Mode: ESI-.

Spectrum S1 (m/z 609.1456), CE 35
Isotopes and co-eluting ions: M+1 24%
{300.074, 165}, {315.110, 999} (C14H19O8-), {357.186, 97}, {489.091, 49}, {594.219, 39}
-> Ion formula C27H29O16-; adduct and structure open. This scan alone may not settle the call. (p = 0.97). RT 2607 s.

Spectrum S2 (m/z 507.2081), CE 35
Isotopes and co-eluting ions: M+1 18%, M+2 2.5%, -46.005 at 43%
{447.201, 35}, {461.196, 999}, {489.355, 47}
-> Best ion formula, uncertain: C22H35O13-. This scan alone may not settle the call. RT 2606 s.

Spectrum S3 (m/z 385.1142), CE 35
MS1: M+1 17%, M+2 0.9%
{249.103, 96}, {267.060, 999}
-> Best ion formula, uncertain: C17H21O10-. This scan alone may not settle the call. Some main peaks are unassigned, so the spectrum may be mixed. RT 2610 s.

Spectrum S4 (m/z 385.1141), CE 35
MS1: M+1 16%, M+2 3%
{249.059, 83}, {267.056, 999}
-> Best ion formula, uncertain: C17H21O10-. This scan alone may not settle the call. Some main peaks are unassigned, so the spectrum may be mixed. RT 2609 s.

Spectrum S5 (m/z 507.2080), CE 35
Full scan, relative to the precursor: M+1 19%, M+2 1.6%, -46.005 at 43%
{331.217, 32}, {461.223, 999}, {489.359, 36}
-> Best ion formula, uncertain: C22H35O13-. This scan alone may not settle the call. Some main peaks are unassigned, so the spectrum may be mixed. RT 2604 s.

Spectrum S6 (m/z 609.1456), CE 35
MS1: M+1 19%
{300.098, 175}, {315.082, 999}, {357.099, 103} (C19H17O7-), {489.095, 53}, {594.146, 40}
-> Best ion formula, uncertain: C27H29O16-. (p = 0.70). RT 2609 s.

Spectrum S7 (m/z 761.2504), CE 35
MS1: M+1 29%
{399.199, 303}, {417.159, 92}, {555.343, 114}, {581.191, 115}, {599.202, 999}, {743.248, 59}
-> Best ion formula, uncertain: C33H45O20-. RT 2614 s.

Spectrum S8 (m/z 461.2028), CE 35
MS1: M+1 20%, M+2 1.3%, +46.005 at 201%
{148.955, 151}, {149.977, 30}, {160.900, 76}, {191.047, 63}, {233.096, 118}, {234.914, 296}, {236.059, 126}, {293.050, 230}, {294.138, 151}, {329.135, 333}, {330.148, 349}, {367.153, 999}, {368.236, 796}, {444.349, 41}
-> Best ion formula, uncertain: C21H33O11-. Another ion of the same compound would help confirm this. Some main peaks are unassigned, so the spectrum may be mixed. RT 2598 s.

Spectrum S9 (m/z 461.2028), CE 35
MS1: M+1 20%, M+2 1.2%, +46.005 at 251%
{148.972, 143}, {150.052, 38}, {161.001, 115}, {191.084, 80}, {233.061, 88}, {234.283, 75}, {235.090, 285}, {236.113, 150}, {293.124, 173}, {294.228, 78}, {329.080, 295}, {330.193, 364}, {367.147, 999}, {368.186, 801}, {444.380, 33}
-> Best ion formula, uncertain: C21H33O11-. Another ion of the same compound would help confirm this. Some main peaks are unassigned, so the spectrum may be mixed. RT 2599 s.

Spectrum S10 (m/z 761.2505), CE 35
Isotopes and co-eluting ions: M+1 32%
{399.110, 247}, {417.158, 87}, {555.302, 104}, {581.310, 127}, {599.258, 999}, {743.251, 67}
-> Ion formula C33H45O20-; adduct and structure open. This scan alone may not settle the call. RT 2612 s.

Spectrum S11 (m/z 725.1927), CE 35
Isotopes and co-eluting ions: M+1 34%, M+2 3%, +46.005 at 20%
{269.096, 116}, {431.198, 51}, {545.181, 999} (C31H29O9- loss of CH8O10), {563.138, 170} (C26H27O14- loss of C6H10O5), {707.352, 33}
-> Best ion formula, uncertain: C32H37O19-. (p = 0.65). RT 2597 s.

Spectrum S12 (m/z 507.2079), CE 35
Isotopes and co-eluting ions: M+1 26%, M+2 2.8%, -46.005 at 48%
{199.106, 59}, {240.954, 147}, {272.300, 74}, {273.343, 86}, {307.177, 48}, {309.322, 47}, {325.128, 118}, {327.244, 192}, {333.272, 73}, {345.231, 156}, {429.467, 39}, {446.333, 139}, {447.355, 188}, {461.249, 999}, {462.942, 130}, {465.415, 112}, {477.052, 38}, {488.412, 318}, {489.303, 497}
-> Best ion formula, uncertain: C22H35O13-. This scan alone may not settle the call. Some main peaks are unassigned, so the spectrum may be mixed. RT 2633 s.

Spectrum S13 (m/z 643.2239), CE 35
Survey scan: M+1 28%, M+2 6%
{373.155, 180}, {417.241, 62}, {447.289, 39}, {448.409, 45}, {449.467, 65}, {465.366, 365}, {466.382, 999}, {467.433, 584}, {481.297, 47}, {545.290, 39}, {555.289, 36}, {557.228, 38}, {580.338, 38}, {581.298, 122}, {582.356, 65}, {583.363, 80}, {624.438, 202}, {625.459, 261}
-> Best ion formula, uncertain: C29H39O16-. Some main peaks are unassigned, so the spectrum may be mixed. RT 2621 s.

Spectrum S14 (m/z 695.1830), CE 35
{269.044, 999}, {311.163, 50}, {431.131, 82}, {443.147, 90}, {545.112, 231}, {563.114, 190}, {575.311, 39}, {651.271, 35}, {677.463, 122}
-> Best ion formula, uncertain: C31H35O18-. Another ion of the same compound would help confirm this. The spectrum may be mixed. RT 2633 s.

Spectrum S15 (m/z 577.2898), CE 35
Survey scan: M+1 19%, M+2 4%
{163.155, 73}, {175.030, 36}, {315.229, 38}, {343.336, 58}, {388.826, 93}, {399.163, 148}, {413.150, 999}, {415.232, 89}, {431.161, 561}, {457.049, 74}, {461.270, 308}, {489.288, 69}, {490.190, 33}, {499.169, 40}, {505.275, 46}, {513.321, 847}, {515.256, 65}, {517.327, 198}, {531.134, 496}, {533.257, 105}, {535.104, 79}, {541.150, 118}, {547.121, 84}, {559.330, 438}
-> Tentative formulas, best first: C25H47N4O7P2- 0.30. RT 2626 s.

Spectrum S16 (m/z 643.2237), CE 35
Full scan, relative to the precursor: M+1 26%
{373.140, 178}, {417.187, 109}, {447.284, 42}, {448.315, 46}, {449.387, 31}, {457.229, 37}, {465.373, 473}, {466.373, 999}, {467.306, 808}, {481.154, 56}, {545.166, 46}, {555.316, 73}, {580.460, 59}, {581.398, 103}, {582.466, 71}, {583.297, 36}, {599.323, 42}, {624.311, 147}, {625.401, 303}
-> Best ion formula, uncertain: C29H39O16-. This scan alone may not settle the call. Some main peaks are unassigned, so the spectrum may be mixed. RT 2625 s.

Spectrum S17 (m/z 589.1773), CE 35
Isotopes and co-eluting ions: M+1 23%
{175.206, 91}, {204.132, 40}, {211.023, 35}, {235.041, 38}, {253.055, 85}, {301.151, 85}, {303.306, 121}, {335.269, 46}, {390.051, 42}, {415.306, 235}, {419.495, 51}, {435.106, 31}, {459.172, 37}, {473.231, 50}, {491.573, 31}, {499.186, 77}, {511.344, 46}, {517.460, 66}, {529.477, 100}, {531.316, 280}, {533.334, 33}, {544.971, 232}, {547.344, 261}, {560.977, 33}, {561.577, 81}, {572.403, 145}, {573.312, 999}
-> Best ion formula, uncertain: C25H33O16-. Some main peaks are unassigned, so the spectrum may be mixed. RT 2616 s.

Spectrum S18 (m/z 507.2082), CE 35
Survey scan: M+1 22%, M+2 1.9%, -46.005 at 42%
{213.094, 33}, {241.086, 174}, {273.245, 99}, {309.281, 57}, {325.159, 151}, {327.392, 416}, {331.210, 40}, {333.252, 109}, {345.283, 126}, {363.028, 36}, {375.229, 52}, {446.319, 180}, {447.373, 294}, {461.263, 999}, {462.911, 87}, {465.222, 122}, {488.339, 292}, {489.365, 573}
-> Best ion formula, uncertain: C22H35O13-. This scan alone may not settle the call. Some main peaks are unassigned, so the spectrum may be mixed. RT 2630 s.

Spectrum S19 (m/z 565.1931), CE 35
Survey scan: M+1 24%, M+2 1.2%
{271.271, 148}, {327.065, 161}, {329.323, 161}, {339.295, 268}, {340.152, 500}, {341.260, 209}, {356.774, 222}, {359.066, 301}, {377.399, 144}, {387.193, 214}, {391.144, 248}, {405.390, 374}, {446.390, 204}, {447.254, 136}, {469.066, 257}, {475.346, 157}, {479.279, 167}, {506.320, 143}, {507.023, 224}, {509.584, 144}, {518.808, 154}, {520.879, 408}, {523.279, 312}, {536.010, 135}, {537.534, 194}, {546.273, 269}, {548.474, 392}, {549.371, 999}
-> Best ion formula, uncertain: C27H33O13-. Some main peaks are unassigned, so the spectrum may be mixed. RT 2624 s.

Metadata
Listed for the study as a whole: Petroselinum crispum, blank sample
Acquired on: LTQ-FT (Thermo Fisher Scientific)
Run details: cultivar: Paramount; tissue: shoot; treatment: greenhouse grown; organism: Petroselinum crispum
Data set: LC-MS analysis of parsley
